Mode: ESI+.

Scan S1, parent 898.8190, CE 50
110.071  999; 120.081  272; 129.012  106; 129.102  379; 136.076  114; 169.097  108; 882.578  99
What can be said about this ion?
By mass alone: 169.097 C8H13N2O2+, 129.102 C6H13N2O+, 110.071 C5H8N3+. Retention time: 14.9 min.

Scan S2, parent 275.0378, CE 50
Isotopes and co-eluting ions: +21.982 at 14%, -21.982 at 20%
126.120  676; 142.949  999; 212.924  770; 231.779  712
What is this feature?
Likely inorganic or metal-containing ion. Estimated probability 0.65. Retention time: 13.8 min.

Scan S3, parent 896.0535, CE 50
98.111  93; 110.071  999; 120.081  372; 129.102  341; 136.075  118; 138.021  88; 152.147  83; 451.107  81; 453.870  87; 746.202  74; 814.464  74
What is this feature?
By mass alone: 136.075 C8H10NO+, 129.102 C6H13N2O+, 120.081 C8H10N+, 110.071 C5H8N3+. The spectrum may be mixed. Retention time: 15.0 min.

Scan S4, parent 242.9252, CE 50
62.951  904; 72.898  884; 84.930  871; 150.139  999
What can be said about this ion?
Likely inorganic or metal-containing ion. Estimated probability 0.65. Retention time: 9.5 min.

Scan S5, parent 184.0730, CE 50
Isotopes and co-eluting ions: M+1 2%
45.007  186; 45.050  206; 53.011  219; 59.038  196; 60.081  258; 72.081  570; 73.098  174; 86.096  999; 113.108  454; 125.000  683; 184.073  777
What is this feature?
Likely Phosphocholine, C[N+](C)(C)CCOP(=O)([O-])O (C5H15NO4P, [M]+). Estimated probability 0.89. Retention time: 13.9 min.
Peak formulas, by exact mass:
- 60.081 C3H10N+ protonated trimethylamine
- 72.081 C4H10N+
- 86.096 C5H12N+
- 125.000 C2H6O4P+
- 184.073 C5H15NO4P+ precursor
Ranked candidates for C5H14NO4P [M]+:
- Phosphocholine, C[N+](C)(C)CCOP(=O)([O-])O, p=0.89
- other, p=0.11

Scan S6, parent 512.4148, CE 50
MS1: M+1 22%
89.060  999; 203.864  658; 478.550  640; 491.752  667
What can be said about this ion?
Ion formula probably C26H58NO8+. Some main peaks are unassigned, so the spectrum may be mixed. Retention time: 6.5 min.

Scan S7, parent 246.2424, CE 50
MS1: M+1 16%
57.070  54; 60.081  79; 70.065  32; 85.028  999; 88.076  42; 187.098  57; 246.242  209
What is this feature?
The ion is C14H32NO2+. Retention time: 0.9 min.

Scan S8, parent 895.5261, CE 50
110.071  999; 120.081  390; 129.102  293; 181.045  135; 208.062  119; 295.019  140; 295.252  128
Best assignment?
By mass alone: 129.102 C6H13N2O+, 120.081 C8H10N+, 110.071 C5H8N3+. The spectrum may be mixed. Retention time: 14.6 min.

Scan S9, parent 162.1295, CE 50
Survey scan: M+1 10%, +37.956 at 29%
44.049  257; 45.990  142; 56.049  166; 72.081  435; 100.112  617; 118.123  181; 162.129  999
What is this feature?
By mass alone: 100.112 C6H14N+, 72.081 C4H10N+, 56.049 C3H6N+, 44.049 C2H6N+. Retention time: 2.7 min.

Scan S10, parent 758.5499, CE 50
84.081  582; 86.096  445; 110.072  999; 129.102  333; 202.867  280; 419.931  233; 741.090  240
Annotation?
By mass alone: 129.102 C6H13N2O+, 110.072 C5H8N3+, 86.096 C5H12N+, 84.081 C5H10N+. The spectrum may be mixed. Retention time: 14.7 min.

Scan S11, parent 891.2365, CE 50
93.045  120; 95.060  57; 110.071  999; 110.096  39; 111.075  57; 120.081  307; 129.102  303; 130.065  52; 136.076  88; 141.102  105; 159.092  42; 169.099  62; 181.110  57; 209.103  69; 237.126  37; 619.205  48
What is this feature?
By mass alone: 141.102 C7H13N2O+, 136.076 C8H10NO+, 130.065 C9H8N+, 129.102 C6H13N2O+, 120.081 C8H10N+, 110.071 C5H8N3+, 95.060 C5H7N2+, 93.045 C5H5N2+. Retention time: 13.7 min.

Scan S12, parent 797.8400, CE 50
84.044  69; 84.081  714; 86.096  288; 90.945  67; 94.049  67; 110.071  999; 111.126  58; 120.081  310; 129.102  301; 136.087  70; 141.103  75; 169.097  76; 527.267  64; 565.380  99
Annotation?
By mass alone: 169.097 C8H13N2O2+, 129.102 C6H13N2O+, 120.081 C8H10N+, 110.071 C5H8N3+, 86.096 C5H12N+, 84.081 C5H10N+, 84.044 C4H6NO+. Retention time: 14.3 min.

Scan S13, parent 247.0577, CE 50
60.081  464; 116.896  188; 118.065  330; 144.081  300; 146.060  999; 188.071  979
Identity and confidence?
Ion formula probably C8H16KO6+. Another ion of the same compound would help confirm this. Some main peaks are unassigned, so the spectrum may be mixed. The spectrum may be mixed. Retention time: 2.7 min.

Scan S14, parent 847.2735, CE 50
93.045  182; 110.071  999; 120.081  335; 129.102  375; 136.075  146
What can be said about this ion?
By mass alone: 129.102 C6H13N2O+, 120.081 C8H10N+, 110.071 C5H8N3+, 93.045 C5H5N2+. The spectrum may be mixed. Retention time: 14.5 min.

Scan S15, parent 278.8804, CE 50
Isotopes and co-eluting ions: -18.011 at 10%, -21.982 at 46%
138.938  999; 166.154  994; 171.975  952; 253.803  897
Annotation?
Likely inorganic or metal-containing ion. Estimated probability 0.65. Retention time: 13.3 min.

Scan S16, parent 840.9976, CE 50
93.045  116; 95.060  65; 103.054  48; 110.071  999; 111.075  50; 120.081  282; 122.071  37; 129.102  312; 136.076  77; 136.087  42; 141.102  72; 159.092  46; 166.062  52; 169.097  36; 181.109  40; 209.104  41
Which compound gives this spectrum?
By mass alone: 141.102 C7H13N2O+, 136.076 C8H10NO+, 129.102 C6H13N2O+, 120.081 C8H10N+, 110.071 C5H8N3+, 95.060 C5H7N2+, 93.045 C5H5N2+. The spectrum may be mixed. Retention time: 14.3 min.

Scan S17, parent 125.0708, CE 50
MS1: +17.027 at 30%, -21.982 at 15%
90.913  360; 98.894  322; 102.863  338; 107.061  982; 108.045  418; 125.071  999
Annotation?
[M+H]+ of C6H8N2O; best candidate, uncertain: 2,4-diaminophenol, Nc1ccc(O)c(N)c1. Likely class: Phenols. Estimated probability 0.65. Retention time: 8.2 min.
Peak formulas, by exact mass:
- 107.061 C6H7N2+
- 108.045 C6H6NO+
- 125.071 C6H9N2O+ precursor
Ranked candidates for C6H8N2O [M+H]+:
- 2,4-diaminophenol, Nc1ccc(O)c(N)c1, p=0.65
- other, p=0.35

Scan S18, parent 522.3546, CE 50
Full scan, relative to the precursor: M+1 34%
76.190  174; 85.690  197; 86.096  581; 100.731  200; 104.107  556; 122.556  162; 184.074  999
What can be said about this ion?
The ion is C26H53NO7P+. Estimated probability 1.00. Retention time: 1.7 min.
Peak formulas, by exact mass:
- 86.096 C5H12N+
- 104.107 C5H14NO+
- 184.074 C5H15NO4P+

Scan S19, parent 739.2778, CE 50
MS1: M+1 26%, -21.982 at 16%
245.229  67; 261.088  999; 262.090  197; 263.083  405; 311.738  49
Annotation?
No annotation. Retention time: 9.8 min.

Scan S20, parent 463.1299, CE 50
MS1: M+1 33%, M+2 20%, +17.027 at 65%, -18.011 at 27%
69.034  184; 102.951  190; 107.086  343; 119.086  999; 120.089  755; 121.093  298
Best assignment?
By mass alone: 119.086 C9H11+, 107.086 C8H11+, 69.034 C4H5O+. Formula candidates: C16H23N4O12+ (score 0.44, explains 75%). Retention time: 0.7 min.

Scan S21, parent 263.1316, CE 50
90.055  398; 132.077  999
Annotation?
The ion is C11H20NO6+. What was isolated is the M+1 isotope of that ion. The spectrum may be mixed. Retention time: 9.0 min.

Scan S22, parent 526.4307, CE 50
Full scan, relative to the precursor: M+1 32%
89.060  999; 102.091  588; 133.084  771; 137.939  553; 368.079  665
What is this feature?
Ion formula probably C27H60NO8+. Some main peaks are unassigned, so the spectrum may be mixed. Retention time: 6.7 min.

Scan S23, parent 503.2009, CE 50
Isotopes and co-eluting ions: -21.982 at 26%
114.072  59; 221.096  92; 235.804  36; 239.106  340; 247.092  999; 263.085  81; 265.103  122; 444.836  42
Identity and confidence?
Formula candidates: C25H31N2O9+ (score 0.10, explains 80%). Retention time: 9.8 min.

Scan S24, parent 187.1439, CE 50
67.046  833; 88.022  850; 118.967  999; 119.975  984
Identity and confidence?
Ion formula probably C9H19N2O2+. Some main peaks are unassigned, so the spectrum may be mixed. The spectrum may be mixed. Retention time: 2.1 min.

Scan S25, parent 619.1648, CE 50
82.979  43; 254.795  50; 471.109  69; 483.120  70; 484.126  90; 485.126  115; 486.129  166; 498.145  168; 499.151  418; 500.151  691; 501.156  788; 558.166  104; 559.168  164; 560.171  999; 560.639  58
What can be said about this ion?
Formula candidates: C37H26F3N2O2S+ (score 0.30, explains 90%). The spectrum may be mixed. Retention time: 1.7 min.

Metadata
Sample origin: Homo sapiens (uninfected)
Mass spectrometer: Thermo Orbitrap Exploris 240
Treatment: vehicle (DMSO)
Health: uninfected
Material: red blood cells
Time: 8 h
Sample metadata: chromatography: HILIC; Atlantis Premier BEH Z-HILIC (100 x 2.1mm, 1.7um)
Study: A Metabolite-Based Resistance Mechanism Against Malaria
